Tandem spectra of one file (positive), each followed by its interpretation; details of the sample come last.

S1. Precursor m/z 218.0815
218.0817 100 C12H12NO3+ (precursor)
203.1434 16
201.1280 28
201.0735 10
200.0709 55 C12H10NO2+ loss of H2O
183.1166 13
173.1329 28
159.1173 32
159.0807 11 C11H11O+ loss of CHNO2
157.1013 8
155.0861 15
147.0806 9 C10H11O+ loss of C2HNO2
145.1010 13
135.0806 9 C9H11O+ loss of C3HNO2
133.1017 8
131.0860 33 C10H11+ loss of C2HNO3
119.0861 13 C9H11+ loss of C3HNO3
117.0704 15 C9H9+
107.0861 9
107.0499 9 C7H7O+
105.0705 19 C8H9+
95.0860 9
95.0496 8 C6H7O+
93.0705 11 C7H9+
91.0548 19 C7H7+
81.0704 11 C6H9+
76.0400 11 C2H6NO2+
67.0186 25 C4H3O+
Ion formula probably C12H12NO3+. Estimated probability 0.77. Retention 387 s.

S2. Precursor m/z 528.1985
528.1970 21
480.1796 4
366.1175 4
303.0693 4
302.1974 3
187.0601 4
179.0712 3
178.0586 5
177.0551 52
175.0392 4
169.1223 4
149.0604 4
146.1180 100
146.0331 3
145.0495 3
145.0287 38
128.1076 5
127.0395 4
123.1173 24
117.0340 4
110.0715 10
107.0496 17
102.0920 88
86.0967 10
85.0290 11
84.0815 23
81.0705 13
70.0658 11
Formula candidates: C26H30N3O9+ 0.31. Small ions: 146.1180 C7H16NO2+, 123.1173 C9H15+, 110.0715 C5H8N3+, 107.0496 C7H7O+, 102.0920 C5H12NO+, 86.0967 C5H12N+, 85.0290 C4H5O2+, 84.0815 C5H10N+, 81.0705 C6H9+, 70.0658 C4H8N+. Retention 387 s.

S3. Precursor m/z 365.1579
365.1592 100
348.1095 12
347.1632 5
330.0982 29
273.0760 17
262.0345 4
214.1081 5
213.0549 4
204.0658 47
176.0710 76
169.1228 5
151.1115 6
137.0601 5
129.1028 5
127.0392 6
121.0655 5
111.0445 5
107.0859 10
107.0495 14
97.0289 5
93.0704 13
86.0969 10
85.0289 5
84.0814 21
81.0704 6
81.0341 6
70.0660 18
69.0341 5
Small ions: 169.1228 C10H17O2+, 129.1028 C6H13N2O+, 127.0392 C6H7O3+, 121.0655 C8H9O+, 111.0445 C6H7O2+, 107.0859 C8H11+, 107.0495 C7H7O+, 97.0289 C5H5O2+, 93.0704 C7H9+, 86.0969 C5H12N+, 85.0289 C4H5O2+, 84.0814 C5H10N+, 81.0704 C6H9+, 81.0341 C5H5O+, 69.0341 C4H5O+. Retention 390 s.

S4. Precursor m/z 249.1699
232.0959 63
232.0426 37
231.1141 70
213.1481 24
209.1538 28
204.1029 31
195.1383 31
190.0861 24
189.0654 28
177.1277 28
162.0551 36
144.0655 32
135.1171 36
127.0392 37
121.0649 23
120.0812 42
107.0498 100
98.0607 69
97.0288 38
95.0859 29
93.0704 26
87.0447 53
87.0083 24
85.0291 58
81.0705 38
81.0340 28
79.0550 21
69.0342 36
Precursor loses 3 H2O to 195.1383. Small ions: 120.0812 C8H10N+, 98.0607 C5H8NO+, 87.0447 C4H7O2+. Retention 385 s.

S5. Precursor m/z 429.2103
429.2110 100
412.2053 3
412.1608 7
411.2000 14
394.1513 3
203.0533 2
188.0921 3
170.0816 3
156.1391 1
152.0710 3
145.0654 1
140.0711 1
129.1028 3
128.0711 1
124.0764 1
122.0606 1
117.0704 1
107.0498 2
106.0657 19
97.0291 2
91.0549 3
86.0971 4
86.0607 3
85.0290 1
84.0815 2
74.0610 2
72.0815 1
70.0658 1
Precursor loses H2O to 411.2000. Small ions: 170.0816 C8H12NO3+, 156.1391 C9H18NO+, 152.0710 C8H10NO2+, 140.0711 C7H10NO2+, 129.1028 C6H13N2O+, 128.0711 C6H10NO2+, 122.0606 C7H8NO+, 117.0704 C9H9+, 107.0498 C7H7O+, 106.0657 C7H8N+, 97.0291 C5H5O2+, 91.0549 C7H7+, 86.0971 C5H12N+, 86.0607 C4H8NO+, 85.0290 C4H5O2+, 84.0815 C5H10N+, 70.0658 C4H8N+. Retention 385 s.

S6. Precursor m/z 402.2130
402.2136 100 C19H32NO8+ (precursor)
303.1456 4 C14H23O7+ loss of C5H9NO
296.1325 4
237.1350 9 C10H21O6+
228.1234 4 C11H18NO4+
220.1084 4
203.1114 12
202.1078 87 C9H16NO4+
166.0611 5
164.1188 2
162.0766 4 C6H12NO4+
146.0531 3
145.0499 42 C6H9O4+
124.1206 4
123.1173 32 C9H15+
121.0846 4
120.0812 7 C8H10N+
110.0718 31
107.0497 5 C7H7O+
102.0920 10 C5H12NO+
101.0239 6 C4H5O3+
99.0447 6 C5H7O2+
95.0862 3
86.0971 4 C5H12N+
84.0815 14 C5H10N+
81.0706 17 C6H9+
72.0816 4 C4H10N+
58.0660 4 C3H8N+
Likely formula C19H31NO8 ([M+H]+, ion C19H32NO8+). Estimated probability 0.90. Retention 382 s.
Candidates for C19H31NO8 [M+H]+, with the chance of each: CC1(C)CC(OC(=O)CCC(=O)O)CC(C)(C)N1CCOC(=O)CCC(=O)O (in silico), p=21%; other, p=79%

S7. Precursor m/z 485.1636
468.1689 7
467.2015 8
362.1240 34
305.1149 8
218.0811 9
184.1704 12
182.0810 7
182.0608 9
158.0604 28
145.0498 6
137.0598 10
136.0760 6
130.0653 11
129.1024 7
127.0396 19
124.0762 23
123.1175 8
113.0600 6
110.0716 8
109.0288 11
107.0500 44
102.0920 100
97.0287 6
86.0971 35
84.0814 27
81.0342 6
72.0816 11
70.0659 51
Small ions: 158.0604 C10H8NO+, 136.0760 C8H10NO+, 130.0653 C9H8N+, 129.1024 C6H13N2O+, 127.0396 C6H7O3+, 124.0762 C7H10NO+, 123.1175 C9H15+, 113.0600 C6H9O2+, 110.0716 C5H8N3+, 109.0288 C6H5O2+, 107.0500 C7H7O+, 102.0920 C5H12NO+, 97.0287 C5H5O2+, 86.0971 C5H12N+, 84.0814 C5H10N+, 81.0342 C5H5O+, 70.0659 C4H8N+. Retention 384 s.

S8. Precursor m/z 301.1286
284.1788 11
284.0930 3
227.0918 19 C11H15O5+ loss of C3H6O2
209.0809 8 C11H13O4+ loss of C3H8O3
182.0816 8
181.0500 16 C9H9O4+
177.0548 5
169.0764 6
167.0710 16 C9H11O3+
164.0709 12
156.1386 13
155.0707 19 C8H11O3+
146.0602 6
140.0473 11 C7H8O3+•
137.0597 3
130.0656 8
121.0653 100 C8H9O+
115.0872 3
107.0498 12 C7H7O+
103.0544 6 C8H7+
102.0921 6
93.0706 10 C7H9+
89.0604 6 C4H9O2+
86.0970 6
85.0292 2
84.0814 7
73.0291 8 C3H5O2+
70.0655 4
Likely formula C14H20O7 ([M+H]+, ion C14H21O7+). Estimated probability 0.90. Retention 383 s.

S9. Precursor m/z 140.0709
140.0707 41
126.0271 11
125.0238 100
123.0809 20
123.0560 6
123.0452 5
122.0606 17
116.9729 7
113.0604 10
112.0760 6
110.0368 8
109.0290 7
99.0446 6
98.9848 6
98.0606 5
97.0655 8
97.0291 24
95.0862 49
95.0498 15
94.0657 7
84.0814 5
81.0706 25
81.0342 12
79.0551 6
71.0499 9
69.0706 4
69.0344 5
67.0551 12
The ion is C7H10NO2+. Retention 390 s.

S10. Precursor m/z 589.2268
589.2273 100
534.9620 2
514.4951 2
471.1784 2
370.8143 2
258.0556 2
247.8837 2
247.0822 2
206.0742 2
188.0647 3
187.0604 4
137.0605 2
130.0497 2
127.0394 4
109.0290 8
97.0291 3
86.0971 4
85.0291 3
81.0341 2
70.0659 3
Small ions: 137.0605 C8H9O2+, 127.0394 C6H7O3+, 109.0290 C6H5O2+, 97.0291 C5H5O2+, 86.0971 C5H12N+, 85.0291 C4H5O2+, 81.0341 C5H5O+, 70.0659 C4H8N+. Retention 387 s.

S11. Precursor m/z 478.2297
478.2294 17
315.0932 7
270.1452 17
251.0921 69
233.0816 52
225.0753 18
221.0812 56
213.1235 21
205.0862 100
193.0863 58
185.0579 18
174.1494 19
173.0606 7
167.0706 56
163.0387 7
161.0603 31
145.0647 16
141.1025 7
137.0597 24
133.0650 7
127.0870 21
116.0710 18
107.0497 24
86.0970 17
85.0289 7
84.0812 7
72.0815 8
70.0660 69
Small ions: 174.1494 C9H20NO2+, 141.1025 C7H13N2O+, 133.0650 C9H9O+, 127.0870 C6H11N2O+, 116.0710 C5H10NO2+, 107.0497 C7H7O+, 86.0970 C5H12N+, 85.0289 C4H5O2+, 84.0812 C5H10N+, 72.0815 C4H10N+. Retention 382 s.

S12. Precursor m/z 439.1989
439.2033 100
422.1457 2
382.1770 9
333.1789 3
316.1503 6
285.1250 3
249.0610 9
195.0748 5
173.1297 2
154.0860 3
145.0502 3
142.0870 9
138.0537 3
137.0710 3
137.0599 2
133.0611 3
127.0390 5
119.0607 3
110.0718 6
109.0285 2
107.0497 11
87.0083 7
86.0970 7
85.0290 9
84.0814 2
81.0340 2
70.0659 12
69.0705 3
Small ions: 145.0502 C6H9O4+, 142.0870 C7H12NO2+, 119.0607 C7H7N2+, 110.0718 C5H8N3+, 109.0285 C6H5O2+, 107.0497 C7H7O+, 87.0083 C3H3O3+, 86.0970 C5H12N+, 85.0290 C4H5O2+, 84.0814 C5H10N+, 81.0340 C5H5O+, 69.0705 C5H9+. Retention 390 s.

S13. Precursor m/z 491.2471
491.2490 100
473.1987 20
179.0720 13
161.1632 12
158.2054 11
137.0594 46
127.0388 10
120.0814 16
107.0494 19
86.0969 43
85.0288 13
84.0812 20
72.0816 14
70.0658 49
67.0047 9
Small ions: 120.0814 C8H10N+, 107.0494 C7H7O+, 86.0969 C5H12N+, 85.0288 C4H5O2+, 84.0812 C5H10N+, 70.0658 C4H8N+. Retention 385 s.

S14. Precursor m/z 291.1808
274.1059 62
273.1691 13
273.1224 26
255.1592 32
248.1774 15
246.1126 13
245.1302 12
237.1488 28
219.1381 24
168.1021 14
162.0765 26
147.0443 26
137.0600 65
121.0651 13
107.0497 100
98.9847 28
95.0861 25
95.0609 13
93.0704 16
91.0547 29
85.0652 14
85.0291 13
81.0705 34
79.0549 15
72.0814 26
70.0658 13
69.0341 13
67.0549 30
Precursor loses 3 H2O to 237.1488. Small ions: 95.0861 C7H11+, 95.0609 C5H7N2+, 91.0547 C7H7+, 85.0652 C5H9O+, 85.0291 C4H5O2+, 81.0705 C6H9+, 79.0549 C6H7+, 72.0814 C4H10N+, 70.0658 C4H8N+, 69.0341 C4H5O+, 67.0549 C5H7+. Retention 381 s.

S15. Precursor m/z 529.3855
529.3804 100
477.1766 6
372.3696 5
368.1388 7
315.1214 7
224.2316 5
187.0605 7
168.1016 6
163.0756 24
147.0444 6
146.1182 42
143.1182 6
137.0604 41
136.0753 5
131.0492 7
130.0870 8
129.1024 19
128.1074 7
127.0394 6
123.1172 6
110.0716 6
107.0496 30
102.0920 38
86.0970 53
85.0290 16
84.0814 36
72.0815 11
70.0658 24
Formula candidates: C28H53N2O7+ 0.67. Under C28H53N2O7+: peaks explained: 187.0605 C8H11O5+, 168.1016 C9H14NO2+, 163.0756 C10H11O2+, 147.0444 C9H7O2+, 146.1182 C7H16NO2+, 143.1182 C7H15N2O+, 137.0604 C8H9O2+, 136.0753 C8H10NO+, 131.0492 C9H7O+, 130.0870 C6H12NO2+, 129.1024 C6H13N2O+, 128.1074 C7H14NO+, 127.0394 C6H7O3+, 123.1172 C9H15+, 107.0496 C7H7O+, 102.0920 C5H12NO+, 86.0970 C5H12N+, 85.0290 C4H5O2+, 84.0814 C5H10N+, 72.0815 C4H10N+, 70.0658 C4H8N+. Retention 390 s.

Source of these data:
Species: Cyrtopodium glutiniferum
MS platform: Q Exactive Plus
Preparation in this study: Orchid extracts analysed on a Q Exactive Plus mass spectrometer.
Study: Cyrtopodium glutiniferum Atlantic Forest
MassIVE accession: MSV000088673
